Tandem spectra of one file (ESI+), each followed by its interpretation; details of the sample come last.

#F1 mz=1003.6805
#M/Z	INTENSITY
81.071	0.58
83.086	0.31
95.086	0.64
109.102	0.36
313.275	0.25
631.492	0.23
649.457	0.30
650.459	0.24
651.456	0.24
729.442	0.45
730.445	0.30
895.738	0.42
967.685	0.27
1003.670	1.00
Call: Low-mass fragments fit 109.102 C8H13+, 95.086 C7H11+, 83.086 C6H11+, 81.071 C6H9+. Observed at 15.1 min.

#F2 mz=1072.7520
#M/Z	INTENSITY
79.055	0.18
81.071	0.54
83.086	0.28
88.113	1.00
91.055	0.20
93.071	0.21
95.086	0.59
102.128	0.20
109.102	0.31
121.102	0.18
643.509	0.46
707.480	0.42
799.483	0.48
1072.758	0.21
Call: Low-mass fragments fit 121.102 C9H13+, 109.102 C8H13+, 102.128 C6H16N+, 95.086 C7H11+, 93.071 C7H9+, 91.055 C7H7+, 88.113 C5H14N+, 83.086 C6H11+, 81.071 C6H9+, 79.055 C6H7+. Possible markers: 91.055 (benzyl or tropylium). Observed at 15.1 min.

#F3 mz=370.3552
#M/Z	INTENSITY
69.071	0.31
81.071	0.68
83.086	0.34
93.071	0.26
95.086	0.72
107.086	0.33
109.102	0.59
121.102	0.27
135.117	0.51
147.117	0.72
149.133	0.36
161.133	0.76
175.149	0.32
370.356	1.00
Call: Composition C27H45+; not identified further. Class: Steroids and steroid derivatives. What was isolated is the M+1 isotope of that ion. (p = 0.98). Observed at 15.1 min.

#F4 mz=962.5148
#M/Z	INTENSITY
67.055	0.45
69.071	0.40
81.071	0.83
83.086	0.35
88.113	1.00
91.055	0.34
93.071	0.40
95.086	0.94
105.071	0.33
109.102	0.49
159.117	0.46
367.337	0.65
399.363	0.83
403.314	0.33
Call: Low-mass fragments fit 109.102 C8H13+, 105.071 C8H9+, 95.086 C7H11+, 93.071 C7H9+, 91.055 C7H7+, 88.113 C5H14N+, 83.086 C6H11+, 81.071 C6H9+, 69.071 C5H9+, 67.055 C5H7+. Possible markers: 91.055 (benzyl or tropylium). Observed at 15.1 min.

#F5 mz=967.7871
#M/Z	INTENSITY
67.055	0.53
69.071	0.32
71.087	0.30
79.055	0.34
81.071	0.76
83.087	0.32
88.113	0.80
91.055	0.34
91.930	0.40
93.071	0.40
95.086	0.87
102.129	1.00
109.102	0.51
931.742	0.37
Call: Low-mass fragments fit 109.102 C8H13+, 102.129 C6H16N+, 95.086 C7H11+, 93.071 C7H9+, 91.055 C7H7+, 88.113 C5H14N+, 83.087 C6H11+, 81.071 C6H9+, 79.055 C6H7+, 71.087 C5H11+, 69.071 C5H9+, 67.055 C5H7+. Possible markers: 91.055 (benzyl or tropylium). Observed at 15.1 min.

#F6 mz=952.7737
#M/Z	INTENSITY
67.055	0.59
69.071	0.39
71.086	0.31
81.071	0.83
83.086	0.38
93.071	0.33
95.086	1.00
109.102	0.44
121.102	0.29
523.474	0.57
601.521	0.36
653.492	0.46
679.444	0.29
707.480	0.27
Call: Low-mass fragments fit 121.102 C9H13+, 109.102 C8H13+, 95.086 C7H11+, 93.071 C7H9+, 83.086 C6H11+, 81.071 C6H9+, 71.086 C5H11+, 69.071 C5H9+, 67.055 C5H7+. Observed at 15.2 min.

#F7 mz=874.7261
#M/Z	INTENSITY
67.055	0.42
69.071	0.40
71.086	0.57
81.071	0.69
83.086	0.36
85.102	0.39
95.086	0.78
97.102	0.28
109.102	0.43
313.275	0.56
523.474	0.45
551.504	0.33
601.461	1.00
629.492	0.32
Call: Low-mass fragments fit 109.102 C8H13+, 97.102 C7H13+, 95.086 C7H11+, 85.102 C6H13+, 83.086 C6H11+, 81.071 C6H9+, 71.086 C5H11+, 69.071 C5H9+, 67.055 C5H7+. Observed at 15.2 min.

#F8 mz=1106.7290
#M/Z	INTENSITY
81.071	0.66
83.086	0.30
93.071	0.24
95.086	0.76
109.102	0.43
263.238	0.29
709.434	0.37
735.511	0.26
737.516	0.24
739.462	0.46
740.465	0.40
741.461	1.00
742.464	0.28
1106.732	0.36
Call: Low-mass fragments fit 109.102 C8H13+, 95.086 C7H11+, 93.071 C7H9+, 83.086 C6H11+, 81.071 C6H9+. Observed at 15.2 min.

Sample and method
Organism or sample type: Homo sapiens
MS platform: Q-Exactive
Preparation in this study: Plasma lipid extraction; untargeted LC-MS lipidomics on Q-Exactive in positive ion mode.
Method: positive mode LC-MS, Q-Exactive
Clinical group: normal control
Material: plasma
Data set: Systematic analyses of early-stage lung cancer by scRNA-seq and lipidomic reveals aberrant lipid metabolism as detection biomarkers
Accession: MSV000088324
